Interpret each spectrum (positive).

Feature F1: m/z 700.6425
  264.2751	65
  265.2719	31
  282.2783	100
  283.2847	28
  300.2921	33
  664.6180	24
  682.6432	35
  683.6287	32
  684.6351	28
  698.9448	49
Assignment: Ion formula C42H86NO6+; adduct and structure open. Some main peaks are unassigned, so the spectrum may be mixed. Retention 696 s.

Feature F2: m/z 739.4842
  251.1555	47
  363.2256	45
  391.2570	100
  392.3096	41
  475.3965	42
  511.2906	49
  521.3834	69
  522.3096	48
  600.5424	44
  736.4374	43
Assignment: Tentative formulas, best first: C39H73NaO9P+ 0.27. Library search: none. Retention 603 s.

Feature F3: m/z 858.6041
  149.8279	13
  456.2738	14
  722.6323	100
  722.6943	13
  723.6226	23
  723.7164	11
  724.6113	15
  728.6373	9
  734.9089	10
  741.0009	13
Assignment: A weak lead: PC 42:7;O, C50H86NO9P, [M+H-H2O]+. This scan alone may not settle the call. Retention 697 s.

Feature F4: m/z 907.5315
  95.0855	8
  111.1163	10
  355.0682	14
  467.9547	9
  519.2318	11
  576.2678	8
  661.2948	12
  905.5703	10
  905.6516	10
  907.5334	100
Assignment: Fragments with one fitting formula: 111.1163 C8H15+, 95.0855 C7H11+. No formula scored well. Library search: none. Retention 673 s.

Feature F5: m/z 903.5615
  515.2622	20 (C30H35N4O4+)
  575.2593	24
  591.2671	56
  592.2601	24
  661.3025	64 (C39H41N4O6+)
  662.3107	25 (C41H44NO7+)
  883.5347	40
  884.5234	31
  901.5456	100
  903.5533	45 (C55H75N4O7+ (precursor))
Assignment: Tentative composition C55H75N4O7+. This spectrum alone may not be enough to confirm it. Retention 658 s.

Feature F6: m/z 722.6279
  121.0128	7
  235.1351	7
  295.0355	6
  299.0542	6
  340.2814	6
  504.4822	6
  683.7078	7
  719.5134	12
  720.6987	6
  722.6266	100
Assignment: Ion formula C42H85NNaO6+; adduct and structure open. Another ion of the same compound would help confirm this. Retention 696 s.

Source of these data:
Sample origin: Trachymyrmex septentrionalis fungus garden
Instrument: maXis
Run details: method: C18 UHPLC, maXis Q-TOF ESI; material: fungus garden; extract: DCM:MeOH 2:1
Title: 20180213 NSF FGA metadata MassIVE
Keywords: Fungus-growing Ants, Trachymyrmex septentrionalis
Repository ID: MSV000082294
